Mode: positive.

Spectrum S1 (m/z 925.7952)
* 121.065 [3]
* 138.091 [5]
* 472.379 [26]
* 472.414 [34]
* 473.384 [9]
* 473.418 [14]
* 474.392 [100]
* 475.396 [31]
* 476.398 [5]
Tentative composition C56H106N2NaO6+. This ion alone may not settle the call. Retention 598 s.
Fragment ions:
m/z 138.091 C8H12NO+
m/z 472.379 C30H50NO3+
m/z 474.392 C28H53NNaO3+

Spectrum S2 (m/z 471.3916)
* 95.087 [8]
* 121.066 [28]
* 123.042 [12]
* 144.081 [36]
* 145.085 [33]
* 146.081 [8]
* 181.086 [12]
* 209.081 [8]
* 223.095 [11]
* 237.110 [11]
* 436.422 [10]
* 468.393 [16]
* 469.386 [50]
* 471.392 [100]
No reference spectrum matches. Formula: undetermined. By mass alone: 144.081 C10H10N+, 121.066 C8H9O+. Retention 595 s.

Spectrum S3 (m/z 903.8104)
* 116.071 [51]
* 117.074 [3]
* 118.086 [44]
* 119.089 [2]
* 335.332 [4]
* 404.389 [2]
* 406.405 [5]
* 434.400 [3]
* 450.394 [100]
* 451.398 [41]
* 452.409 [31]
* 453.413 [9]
Tentative composition C56H107N2O6+. This ion alone may not settle the call. Retention 599 s.
Fragment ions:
m/z 116.071 C5H10NO2+
m/z 118.086 C5H12NO2+
m/z 406.405 C27H52NO+
m/z 450.394 C28H52NO3+

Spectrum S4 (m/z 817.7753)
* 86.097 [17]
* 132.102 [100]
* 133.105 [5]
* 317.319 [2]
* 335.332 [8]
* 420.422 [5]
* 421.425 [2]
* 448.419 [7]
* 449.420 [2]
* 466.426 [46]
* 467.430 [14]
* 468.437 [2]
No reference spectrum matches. Formula: undetermined. By mass alone: 132.102 C6H14NO2+, 86.097 C5H12N+. Often a marker: 86.097 (leucine or isoleucine immonium); isomers are possible. Retention 612 s.

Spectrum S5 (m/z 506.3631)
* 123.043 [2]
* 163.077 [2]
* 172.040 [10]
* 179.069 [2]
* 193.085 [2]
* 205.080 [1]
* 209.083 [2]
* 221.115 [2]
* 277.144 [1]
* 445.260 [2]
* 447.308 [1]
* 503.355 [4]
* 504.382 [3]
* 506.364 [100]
The ion is C28H53NNaO3S+. This ion alone may not settle the call. Retention 592 s.

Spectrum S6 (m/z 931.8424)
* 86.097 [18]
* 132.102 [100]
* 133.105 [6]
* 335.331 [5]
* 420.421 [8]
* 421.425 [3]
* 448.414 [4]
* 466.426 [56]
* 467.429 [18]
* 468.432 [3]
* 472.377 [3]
The ion at 466.426 would be the monomer if this is a proton-bound dimer. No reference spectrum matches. Formula: undetermined. By mass alone: 132.102 C6H14NO2+, 86.097 C5H12N+. Often a marker: 86.097 (leucine or isoleucine immonium); isomers are possible. Retention 607 s.

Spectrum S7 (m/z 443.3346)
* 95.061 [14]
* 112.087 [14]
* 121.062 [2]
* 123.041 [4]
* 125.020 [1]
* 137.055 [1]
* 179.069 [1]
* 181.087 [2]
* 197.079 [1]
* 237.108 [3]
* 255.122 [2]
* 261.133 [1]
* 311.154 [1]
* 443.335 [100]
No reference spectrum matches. Formula: undetermined. By mass alone: 112.087 C5H10N3+, 95.061 C5H7N2+. Retention 652 s.

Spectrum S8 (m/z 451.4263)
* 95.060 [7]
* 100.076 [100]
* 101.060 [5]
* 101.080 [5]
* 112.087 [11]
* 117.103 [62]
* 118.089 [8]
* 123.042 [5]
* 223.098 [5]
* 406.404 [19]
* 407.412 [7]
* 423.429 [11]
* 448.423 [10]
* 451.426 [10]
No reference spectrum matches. Tentative formulas, best first: C28H55N2O2+ (score 0.52, explains 50%). Top candidate: [M+H]+ of C28H54N2O2. If C28H55N2O2+: main product ions: 406.404 C27H52NO+, 117.103 C5H13N2O+, 101.060 C5H9O2+, 100.076 C5H10NO+, 95.060 C5H7N2+. Precursor loses CH3NO to 406.404. Retention 588 s.

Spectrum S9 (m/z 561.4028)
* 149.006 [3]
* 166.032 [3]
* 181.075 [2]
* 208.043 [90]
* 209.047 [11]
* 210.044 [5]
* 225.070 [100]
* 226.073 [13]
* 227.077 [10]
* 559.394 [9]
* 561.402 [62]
The ion is C34H54N2NaO3+. This ion alone may not settle the call. Retention 589 s.

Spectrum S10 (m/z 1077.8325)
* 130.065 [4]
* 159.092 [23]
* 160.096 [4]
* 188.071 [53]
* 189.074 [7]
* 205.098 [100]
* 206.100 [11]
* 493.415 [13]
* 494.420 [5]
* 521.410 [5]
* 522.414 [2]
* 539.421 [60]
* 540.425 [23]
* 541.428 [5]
Likely formula C34H54N2O3 ([2M+H]+, ion C68H109N4O6+). This ion alone may not settle the call. Retention 590 s.
Fragment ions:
m/z 159.092 C10H11N2+
m/z 188.071 C11H10NO2+
m/z 205.098 C11H13N2O2+
m/z 493.415 C33H53N2O+

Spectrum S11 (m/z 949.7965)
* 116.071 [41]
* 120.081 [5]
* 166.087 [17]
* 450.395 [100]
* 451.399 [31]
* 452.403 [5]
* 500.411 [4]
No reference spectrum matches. Formula: undetermined. By mass alone: 166.087 C9H12NO2+, 116.071 C5H10NO2+. Retention 604 s.

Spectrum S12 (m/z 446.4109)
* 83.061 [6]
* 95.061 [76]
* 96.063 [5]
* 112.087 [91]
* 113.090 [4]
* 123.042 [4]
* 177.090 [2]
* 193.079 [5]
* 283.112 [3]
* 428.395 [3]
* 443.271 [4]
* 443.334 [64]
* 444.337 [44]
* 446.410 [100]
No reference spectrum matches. Formula: undetermined. By mass alone: 112.087 C5H10N3+, 95.061 C5H7N2+. Retention 647 s.

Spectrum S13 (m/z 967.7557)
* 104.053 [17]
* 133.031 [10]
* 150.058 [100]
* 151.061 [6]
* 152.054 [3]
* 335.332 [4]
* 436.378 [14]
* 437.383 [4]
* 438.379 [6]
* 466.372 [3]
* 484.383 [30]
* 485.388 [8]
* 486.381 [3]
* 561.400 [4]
Tentative composition C56H107N2O6S2+. This ion alone may not settle the call. Retention 593 s.
Fragment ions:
m/z 104.053 C4H10NS+
m/z 150.058 C5H12NO2S+
m/z 436.378 C27H50NO3+
m/z 484.383 C28H54NO3S+

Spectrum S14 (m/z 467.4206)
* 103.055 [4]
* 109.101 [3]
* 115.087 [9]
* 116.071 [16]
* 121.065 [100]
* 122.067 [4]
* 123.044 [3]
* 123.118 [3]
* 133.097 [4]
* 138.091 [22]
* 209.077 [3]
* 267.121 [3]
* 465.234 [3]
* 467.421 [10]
Tentative composition C28H55N2O3+. This scan alone may not settle the call. Retention 580 s.
Fragment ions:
m/z 115.087 C5H11N2O+
m/z 116.071 C5H10NO2+
m/z 121.065 C8H9O+
m/z 133.097 C5H13N2O2+
m/z 138.091 C8H12NO+
m/z 467.421 C28H55N2O3+ (precursor)

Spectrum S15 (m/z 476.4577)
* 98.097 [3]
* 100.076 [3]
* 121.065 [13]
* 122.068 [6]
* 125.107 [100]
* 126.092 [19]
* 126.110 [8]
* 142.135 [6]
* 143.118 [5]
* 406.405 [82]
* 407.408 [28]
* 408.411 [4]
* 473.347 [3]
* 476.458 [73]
Tentative composition C30H58N3O+. Retention 616 s.
Fragment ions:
m/z 121.065 C8H9O+
m/z 125.107 C7H13N2+
m/z 126.092 C7H12NO+
m/z 142.135 C7H16N3+
m/z 143.118 C7H15N2O+
m/z 406.405 C27H52NO+ (C3H6N2 lost)
m/z 476.458 C30H58N3O+ (precursor)

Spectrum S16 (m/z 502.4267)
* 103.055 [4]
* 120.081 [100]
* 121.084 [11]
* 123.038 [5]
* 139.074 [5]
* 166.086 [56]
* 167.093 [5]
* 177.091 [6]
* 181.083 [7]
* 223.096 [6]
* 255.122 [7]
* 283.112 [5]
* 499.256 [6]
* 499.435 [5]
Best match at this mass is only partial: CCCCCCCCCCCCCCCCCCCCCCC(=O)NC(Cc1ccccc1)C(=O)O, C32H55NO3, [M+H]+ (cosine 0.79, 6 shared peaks). Tentative formulas, best first: C32H56NO3+ (score 0.54, explains 37%). If C32H56NO3+: peaks explained: 177.091 C11H13O2+, 166.086 C9H12NO2+, 120.081 C8H10N+, 103.055 C8H7+. Retention 635 s.

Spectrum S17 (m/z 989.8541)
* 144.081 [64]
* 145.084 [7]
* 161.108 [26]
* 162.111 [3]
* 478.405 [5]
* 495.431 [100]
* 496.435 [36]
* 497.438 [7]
The ion at 495.431 would be the monomer if this is a proton-bound dimer. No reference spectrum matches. Formula: undetermined. By mass alone: 161.108 C10H13N2+, 144.081 C10H10N+. Retention 624 s.

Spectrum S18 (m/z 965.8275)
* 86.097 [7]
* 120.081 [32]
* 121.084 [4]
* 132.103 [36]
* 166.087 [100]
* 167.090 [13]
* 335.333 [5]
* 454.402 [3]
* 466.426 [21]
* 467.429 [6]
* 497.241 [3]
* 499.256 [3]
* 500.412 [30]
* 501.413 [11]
Likely formula C28H54N2O4 ([2M+H]+, ion C56H109N4O8+). This ion alone may not settle the call. Retention 606 s.
Fragment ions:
m/z 86.097 C5H12N+
m/z 120.081 C8H10N+
m/z 132.103 C6H14NO2+
m/z 166.087 C9H12NO2+
m/z 335.333 C23H43O+
m/z 466.426 C29H56NO3+
m/z 500.412 C32H54NO3+

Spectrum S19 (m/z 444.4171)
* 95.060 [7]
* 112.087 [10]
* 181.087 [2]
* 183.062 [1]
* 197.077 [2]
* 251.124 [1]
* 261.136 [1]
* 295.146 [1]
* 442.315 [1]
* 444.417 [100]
The ion is C28H55NNaO+. This ion alone may not settle the call. Retention 658 s.

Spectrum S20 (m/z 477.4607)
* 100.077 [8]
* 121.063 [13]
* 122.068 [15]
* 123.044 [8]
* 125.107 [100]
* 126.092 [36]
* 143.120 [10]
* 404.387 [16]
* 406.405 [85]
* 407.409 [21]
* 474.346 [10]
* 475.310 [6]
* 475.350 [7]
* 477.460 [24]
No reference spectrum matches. Formula: undetermined. By mass alone: 126.092 C7H12NO+, 125.107 C7H13N2+. Retention 620 s.

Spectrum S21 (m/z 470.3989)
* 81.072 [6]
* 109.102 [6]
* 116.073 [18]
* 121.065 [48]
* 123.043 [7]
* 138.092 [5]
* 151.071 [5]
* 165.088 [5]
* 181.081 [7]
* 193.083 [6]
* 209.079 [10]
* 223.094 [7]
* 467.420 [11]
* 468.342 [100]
Tentative composition C31H52NO2+. This ion alone may not settle the call. Some main peaks are unassigned, so the spectrum may be mixed. Retention 582 s.

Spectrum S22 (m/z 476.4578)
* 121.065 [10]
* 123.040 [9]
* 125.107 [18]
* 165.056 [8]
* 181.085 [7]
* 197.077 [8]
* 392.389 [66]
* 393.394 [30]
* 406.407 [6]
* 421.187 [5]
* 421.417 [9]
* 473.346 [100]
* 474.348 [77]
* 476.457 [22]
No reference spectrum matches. Formula: undetermined. By mass alone: 125.107 C7H13N2+, 121.065 C8H9O+. Retention 648 s.

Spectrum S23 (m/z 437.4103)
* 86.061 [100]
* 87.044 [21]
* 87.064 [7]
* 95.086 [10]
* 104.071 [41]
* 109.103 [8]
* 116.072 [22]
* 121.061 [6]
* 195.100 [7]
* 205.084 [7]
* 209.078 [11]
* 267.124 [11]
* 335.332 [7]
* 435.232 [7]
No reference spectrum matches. Tentative formulas, best first: C27H53N2O2+ (score 0.80, explains 43%). Top candidate: [M+H]+ of C27H52N2O2. If C27H53N2O2+: peaks explained: 335.332 C23H43O+, 116.072 C5H10NO2+, 104.071 C4H10NO2+, 95.086 C7H11+, 87.044 C4H7O2+, 86.061 C4H8NO+. Retention 586 s.

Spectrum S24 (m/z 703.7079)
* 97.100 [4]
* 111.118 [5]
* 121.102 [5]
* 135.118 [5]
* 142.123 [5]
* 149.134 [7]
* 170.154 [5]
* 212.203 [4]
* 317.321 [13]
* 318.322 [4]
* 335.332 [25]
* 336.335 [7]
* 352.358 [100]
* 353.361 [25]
A weak lead: FA 23:1 amide, C23H45NO, [2M+H]+. This ion alone may not settle the call. Retention 613 s.
Fragment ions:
m/z 97.100 C7H13+
m/z 121.102 C9H13+
m/z 135.118 C10H15+
m/z 142.123 C8H16NO+
m/z 149.134 C11H17+
m/z 170.154 C10H20NO+
m/z 317.321 C23H41+
m/z 335.332 C23H43O+
m/z 352.358 C23H46NO+

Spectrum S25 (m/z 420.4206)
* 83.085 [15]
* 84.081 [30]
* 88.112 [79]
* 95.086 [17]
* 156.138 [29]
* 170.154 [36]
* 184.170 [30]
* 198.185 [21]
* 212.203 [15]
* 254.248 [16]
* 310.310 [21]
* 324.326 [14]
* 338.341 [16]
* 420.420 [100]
Tentatively N-decyloctadeca-9,12-dienamide, CCCCCC=CCC=CCCCCCCCC(=O)NCCCCCCCCCC or a related isomer (C28H53NO, [M+H]+). Retention 636 s.
Ranked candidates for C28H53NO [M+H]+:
CCCCCC=CCC=CCCCCCCCCCCCCC(=O)NCCCCC (in silico), p=0.14
N-decyloctadeca-9,12-dienamide, CCCCCC=CCC=CCCCCCCCC(=O)NCCCCCCCCCC, p=0.14
other, p=0.72
Fragment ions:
m/z 83.085 C6H11+
m/z 84.081 C5H10N+
m/z 88.112 C5H14N+
m/z 95.086 C7H11+
m/z 156.138 C9H18NO+
m/z 170.154 C10H20NO+
m/z 184.170 C11H22NO+
m/z 198.185 C12H24NO+
m/z 254.248 C16H32NO+
m/z 310.310 C20H40NO+
m/z 324.326 C21H42NO+ (C7H12 lost)
m/z 420.420 C28H54NO+ (precursor)

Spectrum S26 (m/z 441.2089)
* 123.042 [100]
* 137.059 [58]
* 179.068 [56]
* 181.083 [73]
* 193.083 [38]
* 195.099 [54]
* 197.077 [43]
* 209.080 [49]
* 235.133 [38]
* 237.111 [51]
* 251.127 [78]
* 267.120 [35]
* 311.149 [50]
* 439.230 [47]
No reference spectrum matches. Formula: undetermined. Retention 667 s.

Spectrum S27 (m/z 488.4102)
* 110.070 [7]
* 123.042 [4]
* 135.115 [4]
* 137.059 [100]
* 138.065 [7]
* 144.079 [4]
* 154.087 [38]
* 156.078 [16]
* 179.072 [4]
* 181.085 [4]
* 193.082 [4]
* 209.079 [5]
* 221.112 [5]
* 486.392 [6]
A weak lead: FA 23:1 amide of dopamine, C31H53NO3, [M+H]+. Retention 586 s.
Fragment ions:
m/z 137.059 C8H9O2+
m/z 154.087 C8H12NO2+
m/z 179.072 C10H11O3+
m/z 181.085 C10H13O3+

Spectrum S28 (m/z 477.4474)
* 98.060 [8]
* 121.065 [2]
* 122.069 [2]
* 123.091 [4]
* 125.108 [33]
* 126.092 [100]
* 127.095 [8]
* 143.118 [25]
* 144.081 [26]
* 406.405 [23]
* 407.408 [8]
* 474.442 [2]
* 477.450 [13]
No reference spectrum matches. Formula: undetermined. By mass alone: 144.081 C10H10N+, 143.118 C7H15N2O+, 126.092 C7H12NO+, 125.108 C7H13N2+, 98.060 C5H8NO+. Retention 614 s.

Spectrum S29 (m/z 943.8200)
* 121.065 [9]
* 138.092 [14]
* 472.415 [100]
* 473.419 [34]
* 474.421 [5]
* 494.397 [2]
The ion at 472.415 would be the monomer if this is a proton-bound dimer. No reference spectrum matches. Formula: undetermined. By mass alone: 138.092 C8H12NO+, 121.065 C8H9O+. Retention 600 s.

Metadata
MS platform: maXis
Preparation in this study: Fatty acids chemically coupled to amines; crude mixtures analysed by LC-MS/MS on a Bruker maXis Q-ToF in positive mode, Kinetex polar C18 column, water/acetonitrile with 0.1% formic acid gradient.
Sample: material: synthetic N-acyl amide mixture from C23:1 fatty acid; method: LC-MS/MS positive mode, maXis Q-ToF; run type: standard
Project: Synthetic mixtures of acyl amides
Keywords: acyl amides, lipid
